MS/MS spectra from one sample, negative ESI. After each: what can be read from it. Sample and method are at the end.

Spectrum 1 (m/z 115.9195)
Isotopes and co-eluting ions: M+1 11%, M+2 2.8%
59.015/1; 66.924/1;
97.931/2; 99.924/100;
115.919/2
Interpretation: Likely inorganic or metal-containing ion. Confidence 0.65. Retention 0.4 min. Collision energy 60.

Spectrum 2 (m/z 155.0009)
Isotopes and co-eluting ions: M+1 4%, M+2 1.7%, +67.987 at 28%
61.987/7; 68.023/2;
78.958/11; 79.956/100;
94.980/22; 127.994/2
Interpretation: Likely inorganic or metal-containing ion. Confidence 0.65. Retention 1.3 min. Collision energy 60.

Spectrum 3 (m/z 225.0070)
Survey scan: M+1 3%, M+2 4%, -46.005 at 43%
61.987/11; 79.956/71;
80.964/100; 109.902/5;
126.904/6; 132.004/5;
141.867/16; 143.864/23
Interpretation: Likely inorganic or metal-containing ion. Confidence 0.65. Retention 1.3 min. Collision energy 60.

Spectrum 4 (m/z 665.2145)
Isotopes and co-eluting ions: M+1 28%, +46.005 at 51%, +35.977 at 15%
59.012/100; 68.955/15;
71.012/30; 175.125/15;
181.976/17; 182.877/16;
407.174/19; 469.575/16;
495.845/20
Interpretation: Best ion formula, uncertain: C24H41O21-. A better scan would help confirm this. Much of the strong signal is not assigned to this ion. Retention 1.5 min. Collision energy 60.

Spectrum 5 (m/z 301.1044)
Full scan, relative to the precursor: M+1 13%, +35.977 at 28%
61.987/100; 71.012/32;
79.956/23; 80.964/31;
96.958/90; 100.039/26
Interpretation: Best ion formula, uncertain: C12H17N2O7-. Much of the strong signal is not assigned to this ion. Retention 1.5 min. Collision energy 60.

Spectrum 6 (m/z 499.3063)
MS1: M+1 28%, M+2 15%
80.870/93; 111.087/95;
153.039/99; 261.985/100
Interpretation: Best ion formula, uncertain: C30H43O6-. Much of the strong signal is not assigned to this ion. Retention 5.5 min. Collision energy 60.

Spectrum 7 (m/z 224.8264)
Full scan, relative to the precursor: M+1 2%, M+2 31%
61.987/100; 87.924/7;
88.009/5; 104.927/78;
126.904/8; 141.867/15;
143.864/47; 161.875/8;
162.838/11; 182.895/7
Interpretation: Likely inorganic or metal-containing ion. Confidence 0.80. Retention 5.8 min. Collision energy 60.

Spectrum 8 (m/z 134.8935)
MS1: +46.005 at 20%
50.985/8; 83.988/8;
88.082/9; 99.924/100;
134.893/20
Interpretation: Likely inorganic or metal-containing ion. Confidence 0.65. Retention 6.3 min. Collision energy 60.

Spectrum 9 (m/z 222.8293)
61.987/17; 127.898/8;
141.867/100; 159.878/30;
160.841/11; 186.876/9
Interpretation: Likely inorganic or metal-containing ion. Confidence 0.80. Retention 7.1 min. Collision energy 60.

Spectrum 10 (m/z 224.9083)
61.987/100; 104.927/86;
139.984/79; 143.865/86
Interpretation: Likely inorganic or metal-containing ion. Confidence 0.65. Retention 9.1 min. Collision energy 60.

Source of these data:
Organism or sample type: Rattus norvegicus
Instrument: Thermo Q Exactive Orbitrap
Sample: treatment: normal saline (CCl4 model control); material: feces; health: CCl4-induced liver fibrosis; time: 2 weeks; chromatography: Reversed phase; ACQUITY UPLC HSS T3 (100 x 2.1mm, 1.8um)
Dataset: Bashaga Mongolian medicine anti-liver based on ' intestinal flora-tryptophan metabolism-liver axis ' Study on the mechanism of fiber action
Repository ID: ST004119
